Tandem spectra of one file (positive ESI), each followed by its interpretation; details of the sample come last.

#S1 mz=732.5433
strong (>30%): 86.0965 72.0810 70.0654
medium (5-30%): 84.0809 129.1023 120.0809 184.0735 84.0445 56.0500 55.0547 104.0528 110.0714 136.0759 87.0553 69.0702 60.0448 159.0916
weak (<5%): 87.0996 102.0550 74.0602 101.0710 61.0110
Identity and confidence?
Fragments with one fitting formula: 159.0916 C10H11N2+, 120.0809 C8H10N+, 87.0553 C3H7N2O+, 86.0965 C5H12N+, 84.0809 C5H10N+, 84.0445 C4H6NO+, 72.0810 C4H10N+, 70.0654 C4H8N+, 69.0702 C5H9+, 60.0448 C2H6NO+, 56.0500 C3H6N+, 55.0547 C4H7+. No formula scored well. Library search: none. Eluted at 4.5 min.

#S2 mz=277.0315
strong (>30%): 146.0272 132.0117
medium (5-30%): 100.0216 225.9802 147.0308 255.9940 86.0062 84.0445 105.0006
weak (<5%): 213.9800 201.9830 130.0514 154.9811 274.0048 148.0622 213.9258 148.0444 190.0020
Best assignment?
C9H13N2O4S2+; most likely C9H12N2O4S2 as [M+H]+. No structure assigned. A better scan would help confirm this. (p = 0.71). Eluted at 1.5 min.
Fragment ions: m/z 146.0272 C5H8NO2S+ | m/z 132.0117 C4H6NO2S+ | m/z 105.0006 C3H5O2S+ | m/z 100.0216 C4H6NS+ | m/z 86.0062 C3H4NS+ | m/z 84.0445 C4H6NO+

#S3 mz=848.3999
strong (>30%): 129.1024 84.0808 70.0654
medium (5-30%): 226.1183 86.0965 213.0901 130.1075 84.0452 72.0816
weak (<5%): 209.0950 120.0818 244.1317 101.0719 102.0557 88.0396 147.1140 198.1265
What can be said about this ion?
Tentative composition C34H58N9O16+. (p = 0.59). Eluted at 2.5 min.
Chance of each structure for C34H57N9O16 [M+H]+: Beefy meaty peptide, CC(C)CC(NC(=O)C(CO)NC(=O)C(CCC(=O)O)NC(=O)C(CCC(=O)O)NC(=O)C(CC(=O)O)NC(=O)CNC(=O)C(N)CCCCN)C(=O)NC(C)C(=O)O (40%) | not listed (60%)
Fragment ions: m/z 226.1183 C10H16N3O3+ | m/z 129.1024 C6H13N2O+ | m/z 86.0965 C5H12N+ | m/z 84.0808 C5H10N+ | m/z 84.0452 C4H6NO+ | m/z 72.0816 C4H10N+ | m/z 70.0654 C4H8N+

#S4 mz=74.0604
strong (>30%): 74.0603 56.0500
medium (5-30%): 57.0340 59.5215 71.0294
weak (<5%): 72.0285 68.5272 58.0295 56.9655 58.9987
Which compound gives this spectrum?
C3H8NO+; most likely C3H7NO as [M+H]+. No structure assigned. (p = 0.98). Eluted at 3.0 min.
Chance of each structure for C3H7NO [M+H]+: Aminoacetone, CC(=O)CN (26%) | Propanamide, CCC(N)=O (4%) | 3-Aminopropanal, NCCC=O (3%) | not listed (67%)
Fragment ions: m/z 74.0603 C3H8NO+ precursor | m/z 57.0340 C3H5O+ loss of NH3 | m/z 56.0500 C3H6N+ loss of H2O

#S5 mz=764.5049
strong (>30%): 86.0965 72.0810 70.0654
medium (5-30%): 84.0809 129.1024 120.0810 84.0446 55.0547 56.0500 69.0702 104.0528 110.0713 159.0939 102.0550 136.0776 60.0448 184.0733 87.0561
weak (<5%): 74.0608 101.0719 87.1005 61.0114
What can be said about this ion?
Fragments with one fitting formula: 120.0810 C8H10N+, 102.0550 C4H8NO2+, 87.0561 C3H7N2O+, 86.0965 C5H12N+, 84.0809 C5H10N+, 84.0446 C4H6NO+, 72.0810 C4H10N+, 70.0654 C4H8N+, 69.0702 C5H9+, 60.0448 C2H6NO+, 56.0500 C3H6N+, 55.0547 C4H7+. No formula scored well. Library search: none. Eluted at 4.7 min.

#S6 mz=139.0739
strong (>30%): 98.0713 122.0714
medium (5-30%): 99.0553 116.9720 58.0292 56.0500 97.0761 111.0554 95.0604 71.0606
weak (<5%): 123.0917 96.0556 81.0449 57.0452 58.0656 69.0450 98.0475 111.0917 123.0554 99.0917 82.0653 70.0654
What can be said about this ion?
Fragments with one fitting formula: 111.0554 C5H7N2O+, 99.0553 C4H7N2O+, 97.0761 C5H9N2+, 95.0604 C5H7N2+, 71.0606 C3H7N2+. No formula scored well. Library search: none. Eluted at 7.4 min.

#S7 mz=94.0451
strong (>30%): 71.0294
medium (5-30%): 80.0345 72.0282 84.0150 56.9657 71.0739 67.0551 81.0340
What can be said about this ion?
No formula scored well. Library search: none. Eluted at 2.3 min.

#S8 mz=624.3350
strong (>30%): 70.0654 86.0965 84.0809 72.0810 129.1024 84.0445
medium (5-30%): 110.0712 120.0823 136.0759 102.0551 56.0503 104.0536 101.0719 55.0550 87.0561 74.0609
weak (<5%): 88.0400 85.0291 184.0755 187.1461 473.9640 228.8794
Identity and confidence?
Tentative composition C28H54N3O8S2+. Another ion of the same compound would help confirm this. (p = 0.55). Eluted at 3.2 min.
Fragment ions: m/z 136.0759 C8H10NO+ | m/z 129.1024 C6H13N2O+ | m/z 110.0712 C5H8N3+ | m/z 104.0536 C4H10NS+ | m/z 102.0551 C4H8NO2+ | m/z 101.0719 C4H9N2O+ | m/z 88.0400 C3H6NO2+ | m/z 87.0561 C3H7N2O+ | m/z 86.0965 C5H12N+ | m/z 84.0809 C5H10N+ | m/z 84.0445 C4H6NO+ | m/z 74.0609 C3H8NO+ | m/z 72.0810 C4H10N+ | m/z 70.0654 C4H8N+ | m/z 56.0503 C3H6N+ | m/z 55.0550 C4H7+

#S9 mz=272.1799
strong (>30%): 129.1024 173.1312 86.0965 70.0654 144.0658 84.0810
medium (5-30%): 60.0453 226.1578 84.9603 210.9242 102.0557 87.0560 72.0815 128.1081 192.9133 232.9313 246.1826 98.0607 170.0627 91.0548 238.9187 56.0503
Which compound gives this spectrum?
Fragments with one fitting formula: 128.1081 C7H14NO+, 98.0607 C5H8NO+, 87.0560 C3H7N2O+, 86.0965 C5H12N+, 84.0810 C5H10N+, 72.0815 C4H10N+, 70.0654 C4H8N+, 60.0453 C2H6NO+, 56.0503 C3H6N+. No formula scored well. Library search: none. Eluted at 2.0 min.

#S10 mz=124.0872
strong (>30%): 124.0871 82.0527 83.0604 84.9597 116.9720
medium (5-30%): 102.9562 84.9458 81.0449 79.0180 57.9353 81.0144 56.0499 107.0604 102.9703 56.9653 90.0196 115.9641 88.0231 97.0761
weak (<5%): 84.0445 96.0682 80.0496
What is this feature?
Tentative composition C6H10N3+. Eluted at 7.8 min.

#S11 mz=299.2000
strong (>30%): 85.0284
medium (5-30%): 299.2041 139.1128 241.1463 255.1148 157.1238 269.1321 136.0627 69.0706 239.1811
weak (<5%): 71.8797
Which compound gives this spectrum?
C20H27O2+; most likely C20H26O2 as [M+H]+. No structure assigned. (p = 0.70). Eluted at 3.4 min.
Fragment ions: m/z 299.2041 C20H27O2+ precursor | m/z 239.1811 C18H23+ loss of C2H4O2 | m/z 139.1128 C9H15O+ | m/z 85.0284 C4H5O2+ | m/z 69.0706 C5H9+

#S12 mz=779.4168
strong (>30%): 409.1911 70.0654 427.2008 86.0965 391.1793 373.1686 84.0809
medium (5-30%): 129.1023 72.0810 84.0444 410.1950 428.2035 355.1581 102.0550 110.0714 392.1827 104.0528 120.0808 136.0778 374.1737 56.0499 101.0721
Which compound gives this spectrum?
Fragments with one fitting formula: 120.0808 C8H10N+, 102.0550 C4H8NO2+, 101.0721 C4H9N2O+, 86.0965 C5H12N+, 84.0809 C5H10N+, 84.0444 C4H6NO+, 72.0810 C4H10N+, 70.0654 C4H8N+, 56.0499 C3H6N+. No formula scored well. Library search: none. Eluted at 3.4 min.

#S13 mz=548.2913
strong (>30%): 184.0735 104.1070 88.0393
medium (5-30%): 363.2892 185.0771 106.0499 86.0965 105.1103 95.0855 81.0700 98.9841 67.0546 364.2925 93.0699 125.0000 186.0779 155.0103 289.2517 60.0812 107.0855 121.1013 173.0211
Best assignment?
Fragments with one fitting formula: 121.1013 C9H13+, 107.0855 C8H11+, 106.0499 C3H8NO3+, 104.1070 C5H14NO+, 95.0855 C7H11+, 93.0699 C7H9+, 88.0393 C3H6NO2+, 86.0965 C5H12N+, 81.0700 C6H9+, 67.0546 C5H7+, 60.0812 C3H10N+. No formula scored well. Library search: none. Eluted at 5.2 min.

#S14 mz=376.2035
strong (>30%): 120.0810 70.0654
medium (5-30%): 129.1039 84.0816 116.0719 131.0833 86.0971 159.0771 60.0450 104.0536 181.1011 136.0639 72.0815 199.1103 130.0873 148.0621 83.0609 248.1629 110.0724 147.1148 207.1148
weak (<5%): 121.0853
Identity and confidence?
Fragments with one fitting formula: 130.0873 C6H12NO2+, 120.0810 C8H10N+, 86.0971 C5H12N+, 84.0816 C5H10N+, 83.0609 C4H7N2+, 72.0815 C4H10N+, 70.0654 C4H8N+, 60.0450 C2H6NO+. No formula scored well. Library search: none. Eluted at 1.6 min.

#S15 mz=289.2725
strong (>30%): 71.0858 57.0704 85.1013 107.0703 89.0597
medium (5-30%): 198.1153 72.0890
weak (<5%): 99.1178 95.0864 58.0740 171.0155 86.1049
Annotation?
Tentative formulas, best first: C17H37O3+ (72% of fragment height). The first would be C17H36O3 as [M+H]+. If C17H37O3+: main product ions: 107.0703 C4H11O3+, 99.1178 C7H15+, 85.1013 C6H13+, 71.0858 C5H11+, 57.0704 C4H9+. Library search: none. Eluted at 5.6 min.

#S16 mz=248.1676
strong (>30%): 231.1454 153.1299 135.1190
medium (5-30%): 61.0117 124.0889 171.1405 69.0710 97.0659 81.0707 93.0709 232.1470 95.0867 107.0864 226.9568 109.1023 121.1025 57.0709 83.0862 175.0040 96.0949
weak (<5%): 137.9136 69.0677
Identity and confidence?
Composition C12H26NO2S+; not identified further. A better scan would help confirm this. Eluted at 3.6 min.

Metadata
Organism: Mus musculus
Acquired on: Q-Exactive
Study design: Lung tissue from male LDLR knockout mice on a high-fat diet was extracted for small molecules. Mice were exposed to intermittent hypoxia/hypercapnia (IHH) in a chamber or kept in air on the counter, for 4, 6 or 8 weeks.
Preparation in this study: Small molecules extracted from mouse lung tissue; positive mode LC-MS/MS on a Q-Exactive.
Time: 8 weeks
Treatment: air control
Method: positive mode LC-MS/MS, Q-Exactive
Setting: On counter
Genotype: LDLR knockout
Medium: high-fat diet
Material: lung tissue
Latitude and longitude as deposited: 32.84 N, 117.26 W
Study: Mouse Lung Tissue Extract
